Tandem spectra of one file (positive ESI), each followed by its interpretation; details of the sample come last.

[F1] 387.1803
(105.0699 1000)(C8H9+) (85.0285 155)(C4H5O2+) (121.0646 122)(C8H9O+) (364.0213 35) (185.2254 33)
Assignment: C22H27O6+; most likely C22H26O6 as [M+H]+. No structure assigned. Confidence 0.78. RT = 298 s.
Candidates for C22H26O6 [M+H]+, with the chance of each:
- Cc1ccc(C2OC3COC(c4ccc(C)cc4)OC3C(C(O)CO)O2)cc1 (48%)
- Cc1ccccc1C1OC2COC(c3ccccc3C)OC2C(C(O)CO)O1 (4%)
- Cc1ccc(COC2OC3COC(c4ccc(C)cc4)OC3C(O)C2O)cc1 (4%)
- Cc1ccc(C2OCC(C(O)C(O)C3COC(c4ccc(C)cc4)O3)O2)cc1 (4%)
- Cc1ccc(C2OCC(C3OC(c4ccc(C)cc4)OC3C(O)CO)O2)cc1 (3%)
- other (37%)

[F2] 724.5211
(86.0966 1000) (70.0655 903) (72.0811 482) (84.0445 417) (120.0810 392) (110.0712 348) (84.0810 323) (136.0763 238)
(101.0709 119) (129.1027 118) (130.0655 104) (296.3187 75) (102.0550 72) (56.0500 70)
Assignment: Unknown. RT = 283 s

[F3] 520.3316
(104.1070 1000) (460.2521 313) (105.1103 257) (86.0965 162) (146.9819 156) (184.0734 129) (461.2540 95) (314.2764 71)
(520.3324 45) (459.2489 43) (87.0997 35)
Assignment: No annotation. RT = 373 s

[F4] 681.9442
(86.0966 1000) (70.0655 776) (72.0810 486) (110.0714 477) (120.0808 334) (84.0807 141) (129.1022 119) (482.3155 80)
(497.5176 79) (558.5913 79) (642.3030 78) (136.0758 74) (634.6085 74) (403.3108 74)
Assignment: Unknown. RT = 266 s
